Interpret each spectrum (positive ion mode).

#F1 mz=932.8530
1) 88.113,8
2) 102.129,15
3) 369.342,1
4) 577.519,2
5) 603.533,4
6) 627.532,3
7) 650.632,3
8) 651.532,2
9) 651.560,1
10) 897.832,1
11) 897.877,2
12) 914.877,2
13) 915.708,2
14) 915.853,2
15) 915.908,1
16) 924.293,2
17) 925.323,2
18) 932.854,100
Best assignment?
Low-mass fragments fit 102.129 C6H16N+, 88.113 C5H14N+. Observed at 10.5 min.

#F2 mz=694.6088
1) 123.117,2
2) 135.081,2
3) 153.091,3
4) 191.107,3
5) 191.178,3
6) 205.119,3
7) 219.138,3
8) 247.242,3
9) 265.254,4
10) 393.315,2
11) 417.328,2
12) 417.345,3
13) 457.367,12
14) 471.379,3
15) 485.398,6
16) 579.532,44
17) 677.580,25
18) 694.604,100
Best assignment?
Ranked ion formulas (unconfirmed): C41H80N3O5+, score 0.35. Observed at 10.2 min.

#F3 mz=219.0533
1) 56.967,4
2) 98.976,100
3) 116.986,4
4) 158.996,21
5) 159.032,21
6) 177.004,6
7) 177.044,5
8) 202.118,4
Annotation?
Likely metal adduct ion. Observed at 9.8 min.

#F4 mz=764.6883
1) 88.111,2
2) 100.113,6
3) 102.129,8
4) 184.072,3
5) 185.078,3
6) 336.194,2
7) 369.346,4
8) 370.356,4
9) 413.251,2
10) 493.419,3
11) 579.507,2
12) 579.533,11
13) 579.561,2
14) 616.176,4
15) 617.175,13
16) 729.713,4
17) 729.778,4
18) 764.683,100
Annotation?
Low-mass fragments fit 102.129 C6H16N+, 100.113 C6H14N+. Observed at 9.9 min.

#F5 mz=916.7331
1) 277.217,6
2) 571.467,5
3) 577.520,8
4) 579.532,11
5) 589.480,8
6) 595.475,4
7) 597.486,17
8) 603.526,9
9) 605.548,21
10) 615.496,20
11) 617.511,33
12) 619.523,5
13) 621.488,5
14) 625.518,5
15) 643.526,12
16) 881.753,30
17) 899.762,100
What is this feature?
Composition C59H98NO6+; not identified further. Observed at 9.7 min.

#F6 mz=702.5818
1) 317.211,4 [C20H29O3+]
2) 369.351,100 [C27H45+]
3) 685.550,93 [C47H73O3+ (loss of NH3)]
4) 702.583,34 [C47H76NO3+ precursor]
Best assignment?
A weak lead: CE 20:6;O, C47H72O3, [M+NH4]+. Observed at 10.2 min.

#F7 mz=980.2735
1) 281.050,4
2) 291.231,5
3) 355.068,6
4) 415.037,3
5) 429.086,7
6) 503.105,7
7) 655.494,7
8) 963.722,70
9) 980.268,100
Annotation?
Likely siloxane background ion. A better scan would help confirm this. Observed at 9.7 min.

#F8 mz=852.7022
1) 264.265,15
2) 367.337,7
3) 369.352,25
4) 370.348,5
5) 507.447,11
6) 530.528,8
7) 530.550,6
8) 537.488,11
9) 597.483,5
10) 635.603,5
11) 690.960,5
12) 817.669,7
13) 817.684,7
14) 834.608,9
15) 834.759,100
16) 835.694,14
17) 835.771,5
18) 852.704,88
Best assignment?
Ion formula probably C54H94NO6+. Observed at 9.7 min.

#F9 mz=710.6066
1) 161.131,5 [C12H17+]
2) 215.175,7
3) 243.213,6
4) 261.261,5
5) 277.216,8 [C18H29O2+]
6) 279.236,9
7) 295.229,6
8) 297.239,9
9) 367.336,33 [C27H43+]
10) 369.349,100 [C27H45+]
11) 370.357,12
12) 371.355,9
13) 372.357,6
14) 397.383,30 [C29H49+]
15) 411.365,26 [C29H47O+]
16) 647.576,23 [C45H75O2+ (loss of CH5NO2)]
17) 693.601,11
18) 693.634,17
Annotation?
Ion formula probably C46H80NO4+. Observed at 9.8 min.

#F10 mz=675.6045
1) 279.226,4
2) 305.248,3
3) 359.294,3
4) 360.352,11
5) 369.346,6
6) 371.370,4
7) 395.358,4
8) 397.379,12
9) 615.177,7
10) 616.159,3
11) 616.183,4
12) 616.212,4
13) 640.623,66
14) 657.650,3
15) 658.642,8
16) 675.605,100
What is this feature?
Ion formula probably C47H79O2+. A better scan would help confirm this. Observed at 9.7 min.

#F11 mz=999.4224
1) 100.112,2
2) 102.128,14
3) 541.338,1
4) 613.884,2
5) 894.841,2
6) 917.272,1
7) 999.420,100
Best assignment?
Low-mass fragments fit 102.128 C6H16N+, 100.112 C6H14N+. Observed at 10.5 min.

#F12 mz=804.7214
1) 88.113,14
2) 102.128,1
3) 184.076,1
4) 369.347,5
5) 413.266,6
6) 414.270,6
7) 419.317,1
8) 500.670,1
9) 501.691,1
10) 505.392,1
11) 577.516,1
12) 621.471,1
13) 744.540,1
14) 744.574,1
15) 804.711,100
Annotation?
Low-mass fragments fit 102.128 C6H16N+, 88.113 C5H14N+. Observed at 9.6 min.

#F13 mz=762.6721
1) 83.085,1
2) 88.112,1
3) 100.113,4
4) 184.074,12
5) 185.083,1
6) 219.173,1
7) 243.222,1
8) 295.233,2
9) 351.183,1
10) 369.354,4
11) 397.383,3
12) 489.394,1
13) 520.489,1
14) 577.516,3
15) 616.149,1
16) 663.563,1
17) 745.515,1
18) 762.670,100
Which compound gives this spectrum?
Low-mass fragments fit 100.113 C6H14N+, 88.112 C5H14N+, 83.085 C6H11+. Observed at 9.5 min.

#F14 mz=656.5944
1) 365.321,29
2) 369.351,21 [C27H45+]
3) 383.328,100 [C27H43O+]
4) 439.372,5
5) 639.567,11 [C43H75O3+ (loss of NH3)]
6) 656.592,71 [C43H78NO3+ precursor]
Identity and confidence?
Ion formula probably C43H78NO3+. A better scan would help confirm this. Observed at 9.6 min.

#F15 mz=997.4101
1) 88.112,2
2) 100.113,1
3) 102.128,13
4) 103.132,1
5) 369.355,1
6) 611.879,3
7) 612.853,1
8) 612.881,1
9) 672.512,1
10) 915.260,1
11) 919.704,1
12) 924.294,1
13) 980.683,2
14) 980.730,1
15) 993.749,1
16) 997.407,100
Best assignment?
Low-mass fragments fit 102.128 C6H16N+, 100.113 C6H14N+, 88.112 C5H14N+. Observed at 10.5 min.

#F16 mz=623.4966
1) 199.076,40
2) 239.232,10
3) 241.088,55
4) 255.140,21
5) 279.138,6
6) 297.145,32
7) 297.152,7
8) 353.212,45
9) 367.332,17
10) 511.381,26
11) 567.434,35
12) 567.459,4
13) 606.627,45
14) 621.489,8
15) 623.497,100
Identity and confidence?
Ion formula probably C41H67O4+. Another ion of the same compound would help confirm this. Observed at 9.7 min.

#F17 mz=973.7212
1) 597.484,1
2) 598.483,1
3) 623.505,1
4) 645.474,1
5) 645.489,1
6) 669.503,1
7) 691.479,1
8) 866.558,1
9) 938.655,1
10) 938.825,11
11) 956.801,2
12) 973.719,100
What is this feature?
Ion formula probably C63H98NaO6+. Another ion of the same compound would help confirm this. Observed at 10.0 min.

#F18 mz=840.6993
1) 184.079,2
2) 313.278,3
3) 369.354,2 [C27H45+]
4) 495.438,8 [C31H59O4+]
5) 519.434,2
6) 521.456,6 [C33H61O4+]
7) 543.437,4 [C35H59O4+]
8) 575.498,12 [C37H67O4+]
9) 599.498,2 [C39H67O4+]
10) 623.501,2 [C41H67O4+]
11) 694.559,3
12) 763.495,4
13) 775.511,2
14) 775.551,3
15) 793.560,3
16) 823.694,4
17) 838.021,3
18) 840.705,100 [C53H94NO6+ precursor]
Best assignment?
Ion formula probably C53H94NO6+. Class: Glycerolipids. Observed at 9.7 min.

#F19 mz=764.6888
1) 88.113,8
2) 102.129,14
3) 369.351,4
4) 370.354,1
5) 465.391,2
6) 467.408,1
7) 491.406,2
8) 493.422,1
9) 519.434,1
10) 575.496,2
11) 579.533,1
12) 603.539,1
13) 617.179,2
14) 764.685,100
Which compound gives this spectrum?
Low-mass fragments fit 102.129 C6H16N+, 88.113 C5H14N+. Observed at 9.6 min.

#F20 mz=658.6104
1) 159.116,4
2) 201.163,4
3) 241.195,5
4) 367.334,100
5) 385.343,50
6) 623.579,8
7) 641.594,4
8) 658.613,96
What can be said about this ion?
Ion formula probably C43H80NO3+. Another ion of the same compound would help confirm this. Much of the strong signal is not assigned to this ion. Observed at 10.1 min.

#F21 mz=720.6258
1) 147.112,7
2) 161.131,5 [C12H17+]
3) 257.223,5
4) 287.274,6 [C21H35+]
5) 303.233,7 [C20H31O2+]
6) 321.235,6
7) 369.350,35 [C27H45+]
8) 370.356,5
9) 381.348,10 [C28H45+]
10) 383.366,100 [C28H47+]
11) 399.367,8
12) 529.467,5
13) 579.535,45
14) 671.572,6 [C47H75O2+ (loss of CH7NO)]
15) 685.582,6
16) 703.625,5
17) 703.671,6
18) 720.623,64 [C48H82NO3+ precursor]
Which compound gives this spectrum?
Ion formula probably C48H82NO3+. Class: Steroids and steroid derivatives. A better scan would help confirm this. Observed at 9.9 min.

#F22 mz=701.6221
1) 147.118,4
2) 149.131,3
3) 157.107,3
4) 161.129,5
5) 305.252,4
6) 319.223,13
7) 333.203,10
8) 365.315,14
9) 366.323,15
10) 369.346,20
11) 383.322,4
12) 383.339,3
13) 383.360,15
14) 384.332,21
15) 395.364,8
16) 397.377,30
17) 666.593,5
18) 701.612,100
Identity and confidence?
Ion formula probably C49H81O2+. A better scan would help confirm this. Observed at 9.7 min.

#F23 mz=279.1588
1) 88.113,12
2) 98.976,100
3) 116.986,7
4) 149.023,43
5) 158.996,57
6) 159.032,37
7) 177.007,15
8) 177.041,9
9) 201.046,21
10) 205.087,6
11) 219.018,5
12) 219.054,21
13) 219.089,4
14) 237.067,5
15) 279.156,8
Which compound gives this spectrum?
Reads as calcium adduct ion (CaC10H27N2O4+). Observed at 9.7 min.

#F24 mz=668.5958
1) 257.227,4 [C19H29+]
2) 283.230,9
3) 367.339,8
4) 368.334,9
5) 369.350,100 [C27H45+]
6) 651.544,7
7) 651.571,15 [C44H75O3+ (loss of NH3)]
8) 668.591,30 [C44H78NO3+ precursor]
Which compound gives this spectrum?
A weak lead: CE 17:2;O, C44H74O3, [M+NH4]+. Observed at 9.7 min.

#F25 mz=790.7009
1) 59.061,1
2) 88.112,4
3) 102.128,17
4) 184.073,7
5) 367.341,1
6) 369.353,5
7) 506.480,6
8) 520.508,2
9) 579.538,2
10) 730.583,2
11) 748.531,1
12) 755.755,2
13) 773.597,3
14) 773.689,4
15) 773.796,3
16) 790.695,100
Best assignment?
Low-mass fragments fit 102.128 C6H16N+, 88.112 C5H14N+, 59.061 C2H7N2+. Observed at 9.9 min.

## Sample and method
Organism: Rattus norvegicus
This injection: material: plasma; treatment: caloric restriction 40%; genotype: low capacity runner; method: reversed phase LC-QTOF; time: 52 weeks of diet; feeding state: Fast
Dataset: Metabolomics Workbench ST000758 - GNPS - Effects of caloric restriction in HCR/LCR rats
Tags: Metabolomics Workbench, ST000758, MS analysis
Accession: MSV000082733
